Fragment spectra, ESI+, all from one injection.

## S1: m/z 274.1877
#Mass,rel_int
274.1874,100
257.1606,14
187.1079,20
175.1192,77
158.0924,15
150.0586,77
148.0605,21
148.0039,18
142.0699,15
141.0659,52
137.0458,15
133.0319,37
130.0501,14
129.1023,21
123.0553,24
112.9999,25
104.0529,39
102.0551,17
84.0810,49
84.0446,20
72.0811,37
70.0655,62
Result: Ion formula probably C11H24N5O3+. Likely class: Carboxylic acids and derivatives. Confidence 0.54. tR 18 s.
Peak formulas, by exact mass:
70.0655 C4H8N+
72.0811 C4H10N+
84.0446 C4H6NO+ (C7H18N4O2 lost)
84.0810 C5H10N+ (C6H14N4O3 lost)
102.0551 C4H8NO2+ (C7H16N4O lost)
123.0553 C6H7N2O+ (C5H17N3O2 lost)
129.1023 C6H13N2O+ (C5H11N3O2 lost)
130.0501 C5H8NO3+ (C6H16N4 lost)
137.0458 C5H5N4O+ (C6H19NO2 lost)
141.0659 C6H9N2O2+ (C5H15N3O lost)
158.0924 C6H12N3O2+ (C5H12N2O lost)
175.1192 C6H15N4O2+ (C5H9NO lost)
187.1079 C8H15N2O3+ (C3H9N3 lost)
257.1606 C11H21N4O3+ (NH3 lost)
274.1874 C11H24N5O3+ (precursor)

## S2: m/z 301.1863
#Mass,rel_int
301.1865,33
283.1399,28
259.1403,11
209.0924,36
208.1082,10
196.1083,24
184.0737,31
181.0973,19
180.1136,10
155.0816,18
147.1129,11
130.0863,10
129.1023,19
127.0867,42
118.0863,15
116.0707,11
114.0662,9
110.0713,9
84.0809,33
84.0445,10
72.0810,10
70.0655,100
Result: Precursor loses C3H6 to 259.1403. By mass alone: 155.0816 C7H11N2O2+, 147.1129 C6H15N2O2+, 130.0863 C6H12NO2+, 129.1023 C6H13N2O+, 127.0867 C6H11N2O+, 118.0863 C5H12NO2+, 116.0707 C5H10NO2+, 114.0662 C4H8N3O+, 110.0713 C5H8N3+, 84.0809 C5H10N+, 84.0445 C4H6NO+, 72.0810 C4H10N+, 70.0655 C4H8N+. Often a marker: 84.0809 (lysine or pipecolate immonium), 70.0655 (proline immonium); isomers are possible. Ranked ion formulas (unconfirmed): C13H25N4O4+ 0.14. tR 18 s.

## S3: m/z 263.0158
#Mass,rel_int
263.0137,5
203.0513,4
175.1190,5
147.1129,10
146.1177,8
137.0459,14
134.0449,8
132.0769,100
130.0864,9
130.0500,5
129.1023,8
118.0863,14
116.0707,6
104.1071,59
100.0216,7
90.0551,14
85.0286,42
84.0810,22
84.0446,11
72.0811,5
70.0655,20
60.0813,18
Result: By mass alone: 137.0459 C5H5N4O+, 85.0286 C4H5O2+, 60.0813 C3H10N+. Often a marker: 85.0286 (the acylcarnitine marker); isomers are possible. tR 19 s.

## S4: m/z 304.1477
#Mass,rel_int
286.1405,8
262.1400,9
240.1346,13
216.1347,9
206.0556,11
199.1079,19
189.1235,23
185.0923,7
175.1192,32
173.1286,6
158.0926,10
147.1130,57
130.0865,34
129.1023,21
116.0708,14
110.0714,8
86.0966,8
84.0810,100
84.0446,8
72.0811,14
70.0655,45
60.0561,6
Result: Likely formula C12H21N3O6 ([M+H]+, ion C12H22N3O6+). Confidence 0.70. tR 20 s.
Peak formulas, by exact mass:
70.0655 C4H8N+
72.0811 C4H10N+
84.0446 C4H6NO+
84.0810 C5H10N+
86.0966 C5H12N+
110.0714 C5H8N3+ (C7H14O6 lost)
116.0708 C5H10NO2+ (C7H12N2O4 lost)
129.1023 C6H13N2O+ (C6H9NO5 lost)
130.0865 C6H12NO2+ (C6H10N2O4 lost)
147.1130 C6H15N2O2+ (C6H7NO4 lost)
158.0926 C6H12N3O2+ (C6H10O4 lost)
173.1286 C8H17N2O2+ (C4H5NO4 lost)
185.0923 C8H13N2O3+ (C4H9NO3 lost)
189.1235 C8H17N2O3+ (C4H5NO3 lost)
199.1079 C9H15N2O3+ (C3H7NO3 lost)
206.0556 C9H8N3O3+ (C3H14O3 lost)
216.1347 C9H18N3O3+ (C3H4O3 lost)
240.1346 C11H18N3O3+ (CH2O2 + H2O lost)
262.1400 C10H20N3O5+ (C2H2O lost)
286.1405 C12H20N3O5+ (H2O lost)

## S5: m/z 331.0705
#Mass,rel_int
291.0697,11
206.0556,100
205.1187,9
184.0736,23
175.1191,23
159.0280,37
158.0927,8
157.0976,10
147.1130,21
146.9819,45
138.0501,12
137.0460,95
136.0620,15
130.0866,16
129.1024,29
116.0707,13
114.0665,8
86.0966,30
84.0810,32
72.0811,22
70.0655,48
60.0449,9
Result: Ranked ion formulas (unconfirmed): C11H15N4O6S+ 0.59. If right, neutral C11H14N4O6S, [M+H]+. If C11H15N4O6S+: fragment formulas: 206.0556 C9H8N3O3+, 158.0927 C6H12N3O2+, 157.0976 C7H13N2O2+, 137.0460 C5H5N4O+, 130.0866 C6H12NO2+, 116.0707 C5H10NO2+, 114.0665 C4H8N3O+, 86.0966 C5H12N+, 84.0810 C5H10N+, 72.0811 C4H10N+, 70.0655 C4H8N+, 60.0449 C2H6NO+. tR 20 s.

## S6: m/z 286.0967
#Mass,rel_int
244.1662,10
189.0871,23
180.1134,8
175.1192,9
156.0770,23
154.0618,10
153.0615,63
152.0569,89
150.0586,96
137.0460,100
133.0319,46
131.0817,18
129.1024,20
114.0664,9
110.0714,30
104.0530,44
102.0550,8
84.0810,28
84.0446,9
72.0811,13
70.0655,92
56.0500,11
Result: By mass alone: 156.0770 C6H10N3O2+, 137.0460 C5H5N4O+, 131.0817 C5H11N2O2+, 129.1024 C6H13N2O+, 114.0664 C4H8N3O+, 110.0714 C5H8N3+, 102.0550 C4H8NO2+, 84.0810 C5H10N+, 84.0446 C4H6NO+, 72.0811 C4H10N+, 70.0655 C4H8N+, 56.0500 C3H6N+. Often a marker: 110.0714 (histidine immonium), 84.0810 (lysine or pipecolate immonium), 70.0655 (proline immonium); isomers are possible. Ranked ion formulas (unconfirmed): C10H16N5O3S+ 0.34. tR 20 s.

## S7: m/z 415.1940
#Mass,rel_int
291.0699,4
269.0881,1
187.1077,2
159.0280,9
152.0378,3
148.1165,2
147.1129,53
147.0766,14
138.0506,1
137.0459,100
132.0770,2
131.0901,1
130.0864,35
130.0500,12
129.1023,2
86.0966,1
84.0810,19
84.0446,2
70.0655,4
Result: By mass alone: 147.1129 C6H15N2O2+, 147.0766 C5H11N2O3+, 137.0459 C5H5N4O+, 130.0864 C6H12NO2+, 130.0500 C5H8NO3+, 84.0810 C5H10N+. Often a marker: 84.0810 (lysine or pipecolate immonium); isomers are possible. Ranked ion formulas (unconfirmed): C16H27N6O7+ 0.18. tR 21 s.

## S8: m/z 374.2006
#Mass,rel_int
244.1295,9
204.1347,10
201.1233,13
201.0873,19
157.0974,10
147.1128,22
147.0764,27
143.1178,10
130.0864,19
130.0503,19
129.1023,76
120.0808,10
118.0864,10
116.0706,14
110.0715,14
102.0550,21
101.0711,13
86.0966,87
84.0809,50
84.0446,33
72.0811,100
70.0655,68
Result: By mass alone: 157.0974 C7H13N2O2+, 147.1128 C6H15N2O2+, 147.0764 C5H11N2O3+, 143.1178 C7H15N2O+, 130.0864 C6H12NO2+, 130.0503 C5H8NO3+, 129.1023 C6H13N2O+, 120.0808 C8H10N+, 118.0864 C5H12NO2+, 116.0706 C5H10NO2+, 110.0715 C5H8N3+, 102.0550 C4H8NO2+, 101.0711 C4H9N2O+, 86.0966 C5H12N+, 84.0809 C5H10N+, 84.0446 C4H6NO+, 72.0811 C4H10N+, 70.0655 C4H8N+. Often a marker: 86.0966 (leucine or isoleucine immonium), 84.0809 (lysine or pipecolate immonium), 84.0446 (glutamate or glutamine fragment); isomers are possible. tR 28 s.

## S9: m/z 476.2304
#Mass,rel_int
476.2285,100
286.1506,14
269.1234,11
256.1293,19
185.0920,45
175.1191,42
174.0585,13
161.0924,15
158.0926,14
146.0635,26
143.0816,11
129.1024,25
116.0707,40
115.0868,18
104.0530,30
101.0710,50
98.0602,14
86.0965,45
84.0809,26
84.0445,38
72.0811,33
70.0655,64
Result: By mass alone: 161.0924 C6H13N2O3+, 158.0926 C6H12N3O2+, 143.0816 C6H11N2O2+, 129.1024 C6H13N2O+, 116.0707 C5H10NO2+, 115.0868 C5H11N2O+, 101.0710 C4H9N2O+, 98.0602 C5H8NO+, 86.0965 C5H12N+, 84.0809 C5H10N+, 84.0445 C4H6NO+, 72.0811 C4H10N+, 70.0655 C4H8N+. Often a marker: 86.0965 (leucine or isoleucine immonium), 84.0809 (lysine or pipecolate immonium), 84.0445 (glutamate or glutamine fragment); isomers are possible. tR 33 s.

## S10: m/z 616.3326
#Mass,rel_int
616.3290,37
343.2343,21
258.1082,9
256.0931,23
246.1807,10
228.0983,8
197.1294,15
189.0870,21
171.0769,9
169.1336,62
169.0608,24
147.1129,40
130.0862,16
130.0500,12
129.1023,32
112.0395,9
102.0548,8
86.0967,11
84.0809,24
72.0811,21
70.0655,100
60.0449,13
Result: Likely formula C26H45N7O10 ([M+H]+, ion C26H46N7O10+). Likely class: Polypeptides. Confidence 0.89. tR 39 s.
Structure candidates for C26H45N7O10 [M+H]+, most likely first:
CC(=O)NC(CO)C(=O)NCC(=O)NC(CO)C(=O)N1CCCC1C(=O)NC(C(=O)NC(CCCCN)C(=O)O)C(C)C (in silico): 0.20
something else: 0.80
Peak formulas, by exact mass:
60.0449 C2H6NO+
70.0655 C4H8N+
72.0811 C4H10N+
84.0809 C5H10N+
86.0967 C5H12N+
102.0548 C4H8NO2+
112.0395 C5H6NO2+
129.1023 C6H13N2O+
130.0500 C5H8NO3+
130.0862 C6H12NO2+
147.1129 C6H15N2O2+
169.0608 C7H9N2O3+
169.1336 C9H17N2O+
171.0769 C7H11N2O3+
189.0870 C7H13N2O4+
197.1294 C10H17N2O2+
228.0983 C9H14N3O4+
246.1807 C11H24N3O3+
258.1082 C10H16N3O5+
343.2343 C16H31N4O4+
616.3290 C26H46N7O10+ (precursor)

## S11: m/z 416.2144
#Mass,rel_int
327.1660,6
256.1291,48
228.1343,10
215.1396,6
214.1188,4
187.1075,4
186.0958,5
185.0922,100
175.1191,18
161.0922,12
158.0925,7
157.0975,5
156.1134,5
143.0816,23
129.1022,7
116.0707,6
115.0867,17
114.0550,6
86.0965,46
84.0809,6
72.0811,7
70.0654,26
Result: Likely formula C17H29N5O7 ([M+H]+, ion C17H30N5O7+). Confidence 0.88. tR 39 s.
Peak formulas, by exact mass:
70.0654 C4H8N+
72.0811 C4H10N+
84.0809 C5H10N+
86.0965 C5H12N+
114.0550 C5H8NO2+
115.0867 C5H11N2O+
116.0707 C5H10NO2+
129.1022 C6H13N2O+
143.0816 C6H11N2O2+
156.1134 C7H14N3O+
157.0975 C7H13N2O2+
158.0925 C6H12N3O2+
161.0922 C6H13N2O3+
175.1191 C6H15N4O2+
185.0922 C8H13N2O3+
187.1075 C8H15N2O3+
214.1188 C9H16N3O3+
215.1396 C10H19N2O3+
228.1343 C10H18N3O3+ (C7H12N2O4 lost)
256.1291 C11H18N3O4+ (C6H12N2O3 lost)
327.1660 C14H23N4O5+ (C3H7NO2 lost)

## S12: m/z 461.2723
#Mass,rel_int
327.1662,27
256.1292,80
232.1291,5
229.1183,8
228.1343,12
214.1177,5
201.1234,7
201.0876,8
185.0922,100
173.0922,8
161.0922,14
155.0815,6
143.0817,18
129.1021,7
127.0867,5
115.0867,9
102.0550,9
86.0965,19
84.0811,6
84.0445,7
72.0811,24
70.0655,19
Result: By mass alone: 173.0922 C7H13N2O3+, 161.0922 C6H13N2O3+, 155.0815 C7H11N2O2+, 143.0817 C6H11N2O2+, 127.0867 C6H11N2O+, 115.0867 C5H11N2O+, 102.0550 C4H8NO2+, 86.0965 C5H12N+, 84.0811 C5H10N+, 84.0445 C4H6NO+, 72.0811 C4H10N+, 70.0655 C4H8N+. Often a marker: 86.0965 (leucine or isoleucine immonium), 70.0655 (proline immonium); isomers are possible. Ranked ion formulas (unconfirmed): C19H37N6O7+ 0.20. tR 41 s.

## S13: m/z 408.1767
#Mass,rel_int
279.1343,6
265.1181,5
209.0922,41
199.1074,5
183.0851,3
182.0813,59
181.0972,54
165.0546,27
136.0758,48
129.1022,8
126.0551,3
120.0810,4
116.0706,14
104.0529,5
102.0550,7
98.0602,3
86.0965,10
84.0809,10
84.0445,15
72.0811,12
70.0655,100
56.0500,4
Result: Tentatively Glu-Pro-Tyr, NC(CCC(=O)O)C(=O)N1CCCC1C(=O)NC(Cc1ccc(O)cc1)C(=O)O or a related isomer (C19H25N3O7, [M+H]+). Confidence 0.65. tR 46 s.
Structure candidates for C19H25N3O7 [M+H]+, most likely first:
Glu-Pro-Tyr, NC(CCC(=O)O)C(=O)N1CCCC1C(=O)NC(Cc1ccc(O)cc1)C(=O)O: 0.65
something else: 0.35
Peak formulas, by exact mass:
56.0500 C3H6N+
70.0655 C4H8N+
72.0811 C4H10N+
84.0445 C4H6NO+
84.0809 C5H10N+
86.0965 C5H12N+
102.0550 C4H8NO2+
116.0706 C5H10NO2+
129.1022 C6H13N2O+
136.0758 C8H10NO+
165.0546 C9H9O3+
181.0972 C9H13N2O2+
182.0813 C9H12NO3+
199.1074 C9H15N2O3+
209.0922 C10H13N2O3+ (C9H13NO4 lost)
265.1181 C13H17N2O4+ (C6H9NO3 lost)
279.1343 C14H19N2O4+ (C5H7NO3 lost)

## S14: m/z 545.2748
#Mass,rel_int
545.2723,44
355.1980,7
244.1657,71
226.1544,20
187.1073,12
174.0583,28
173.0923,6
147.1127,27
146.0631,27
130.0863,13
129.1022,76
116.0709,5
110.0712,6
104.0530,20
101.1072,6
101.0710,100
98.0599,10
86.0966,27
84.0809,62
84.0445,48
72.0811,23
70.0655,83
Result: Ion formula probably C23H41N6O7S+. Confidence 0.52. tR 49 s.
Structure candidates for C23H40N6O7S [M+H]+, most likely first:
CSCCC(NC(C)=O)C(=O)NC(CCC(N)=O)C(=O)N1CCCC1C(=O)NC(CCCCN)C(=O)O (in silico): 0.10
something else: 0.90
Peak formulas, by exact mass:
70.0655 C4H8N+
72.0811 C4H10N+
84.0445 C4H6NO+
84.0809 C5H10N+
86.0966 C5H12N+
98.0599 C5H8NO+
101.0710 C4H9N2O+
101.1072 C5H13N2+
104.0530 C4H10NS+
110.0712 C5H8N3+
116.0709 C5H10NO2+
129.1022 C6H13N2O+
130.0863 C6H12NO2+
146.0631 C6H12NOS+
147.1127 C6H15N2O2+
173.0923 C7H13N2O3+
174.0583 C7H12NO2S+
187.1073 C8H15N2O3+
226.1544 C11H20N3O2+
244.1657 C11H22N3O3+
355.1980 C16H27N4O5+ (C7H14N2O2S lost)
545.2723 C23H41N6O7S+ (precursor)

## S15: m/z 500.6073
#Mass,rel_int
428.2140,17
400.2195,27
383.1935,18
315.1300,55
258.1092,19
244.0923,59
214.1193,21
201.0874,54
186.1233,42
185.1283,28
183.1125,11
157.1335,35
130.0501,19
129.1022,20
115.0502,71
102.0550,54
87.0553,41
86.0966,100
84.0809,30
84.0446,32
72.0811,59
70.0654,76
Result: By mass alone: 130.0501 C5H8NO3+, 115.0502 C4H7N2O2+, 102.0550 C4H8NO2+, 87.0553 C3H7N2O+, 86.0966 C5H12N+, 84.0809 C5H10N+, 84.0446 C4H6NO+, 72.0811 C4H10N+, 70.0654 C4H8N+. Often a marker: 86.0966 (leucine or isoleucine immonium), 84.0809 (lysine or pipecolate immonium), 84.0446 (glutamate or glutamine fragment); isomers are possible. tR 49 s.

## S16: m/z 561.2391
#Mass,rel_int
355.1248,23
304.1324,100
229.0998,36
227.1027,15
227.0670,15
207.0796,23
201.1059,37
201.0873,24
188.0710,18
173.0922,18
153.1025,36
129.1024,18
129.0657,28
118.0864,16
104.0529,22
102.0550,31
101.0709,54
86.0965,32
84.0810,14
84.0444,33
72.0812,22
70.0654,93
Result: By mass alone: 173.0922 C7H13N2O3+, 153.1025 C8H13N2O+, 129.1024 C6H13N2O+, 129.0657 C5H9N2O2+, 118.0864 C5H12NO2+, 102.0550 C4H8NO2+, 101.0709 C4H9N2O+, 86.0965 C5H12N+, 84.0810 C5H10N+, 84.0444 C4H6NO+, 72.0812 C4H10N+, 70.0654 C4H8N+. Often a marker: 86.0965 (leucine or isoleucine immonium), 84.0444 (glutamate or glutamine fragment), 70.0654 (proline immonium); isomers are possible. tR 50 s.

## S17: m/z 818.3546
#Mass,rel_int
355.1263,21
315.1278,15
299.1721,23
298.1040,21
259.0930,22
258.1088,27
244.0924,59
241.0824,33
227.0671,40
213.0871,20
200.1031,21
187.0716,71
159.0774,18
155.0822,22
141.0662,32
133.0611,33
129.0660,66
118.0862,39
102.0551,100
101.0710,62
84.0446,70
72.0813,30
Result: By mass alone: 141.0662 C6H9N2O2+, 129.0660 C5H9N2O2+, 118.0862 C5H12NO2+, 102.0551 C4H8NO2+, 101.0710 C4H9N2O+, 84.0446 C4H6NO+, 72.0813 C4H10N+. Often a marker: 84.0446 (glutamate or glutamine fragment); isomers are possible. tR 52 s.

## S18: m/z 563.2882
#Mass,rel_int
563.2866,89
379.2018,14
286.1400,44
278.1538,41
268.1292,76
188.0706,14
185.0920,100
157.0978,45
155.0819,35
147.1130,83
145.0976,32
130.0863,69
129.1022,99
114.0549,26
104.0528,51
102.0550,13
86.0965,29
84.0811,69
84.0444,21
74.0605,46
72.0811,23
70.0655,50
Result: By mass alone: 155.0819 C7H11N2O2+, 147.1130 C6H15N2O2+, 145.0976 C6H13N2O2+, 130.0863 C6H12NO2+, 129.1022 C6H13N2O+, 114.0549 C5H8NO2+, 102.0550 C4H8NO2+, 86.0965 C5H12N+, 84.0811 C5H10N+, 84.0444 C4H6NO+, 74.0605 C3H8NO+, 72.0811 C4H10N+, 70.0655 C4H8N+. Often a marker: 86.0965 (leucine or isoleucine immonium), 84.0811 (lysine or pipecolate immonium), 84.0444 (glutamate or glutamine fragment); isomers are possible. tR 55 s.

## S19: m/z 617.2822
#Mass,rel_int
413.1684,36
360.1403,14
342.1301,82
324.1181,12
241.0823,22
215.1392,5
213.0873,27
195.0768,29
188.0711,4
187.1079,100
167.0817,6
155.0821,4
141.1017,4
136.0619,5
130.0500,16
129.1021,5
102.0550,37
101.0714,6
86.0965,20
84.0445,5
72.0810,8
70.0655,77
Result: By mass alone: 167.0817 C8H11N2O2+, 130.0500 C5H8NO3+, 102.0550 C4H8NO2+, 101.0714 C4H9N2O+, 86.0965 C5H12N+, 84.0445 C4H6NO+, 72.0810 C4H10N+, 70.0655 C4H8N+. Often a marker: 86.0965 (leucine or isoleucine immonium), 70.0655 (proline immonium); isomers are possible. tR 57 s.

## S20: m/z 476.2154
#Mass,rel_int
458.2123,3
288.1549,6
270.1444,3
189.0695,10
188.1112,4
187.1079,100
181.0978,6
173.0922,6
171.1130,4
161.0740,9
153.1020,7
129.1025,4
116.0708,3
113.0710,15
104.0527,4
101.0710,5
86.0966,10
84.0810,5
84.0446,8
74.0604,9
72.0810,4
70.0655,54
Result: By mass alone: 173.0922 C7H13N2O3+, 113.0710 C5H9N2O+, 86.0966 C5H12N+, 84.0446 C4H6NO+, 74.0604 C3H8NO+, 70.0655 C4H8N+. Often a marker: 70.0655 (proline immonium); isomers are possible. tR 57 s.

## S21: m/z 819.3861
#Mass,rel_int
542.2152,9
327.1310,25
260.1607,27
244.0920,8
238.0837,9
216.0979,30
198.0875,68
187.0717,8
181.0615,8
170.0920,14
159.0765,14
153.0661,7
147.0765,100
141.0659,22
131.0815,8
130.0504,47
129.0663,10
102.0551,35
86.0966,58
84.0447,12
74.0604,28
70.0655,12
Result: By mass alone: 170.0920 C7H12N3O2+, 159.0765 C6H11N2O3+, 153.0661 C7H9N2O2+, 147.0765 C5H11N2O3+, 141.0659 C6H9N2O2+, 131.0815 C5H11N2O2+, 130.0504 C5H8NO3+, 129.0663 C5H9N2O2+, 102.0551 C4H8NO2+, 86.0966 C5H12N+, 84.0447 C4H6NO+, 74.0604 C3H8NO+, 70.0655 C4H8N+. Often a marker: 86.0966 (leucine or isoleucine immonium); isomers are possible. tR 59 s.

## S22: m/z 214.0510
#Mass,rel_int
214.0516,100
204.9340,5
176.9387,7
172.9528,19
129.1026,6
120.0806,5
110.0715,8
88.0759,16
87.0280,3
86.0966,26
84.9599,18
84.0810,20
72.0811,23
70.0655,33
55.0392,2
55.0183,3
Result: Ion formula probably C7H13NNaO3S+. Likely class: Carboxylic acids and derivatives. Confidence 0.52. tR 59 s.
Structure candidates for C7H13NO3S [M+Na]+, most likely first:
N-acetyl-dl-methionine, CSCCC(NC(C)=O)C(=O)O: 0.21
something else: 0.79
Peak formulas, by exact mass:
55.0183 C3H3O+ (C4H10NNaO2S lost)
70.0655 C4H8N+ (C3H5NaO3S lost)
72.0811 C4H10N+ (C3H3NaO3S lost)
84.0810 C5H10N+ (C2H3NaO3S lost)
86.0966 C5H12N+ (C2HNaO3S lost)
88.0759 C4H10NO+ (C3H3NaO2S lost)
214.0516 C7H13NNaO3S+ (precursor)
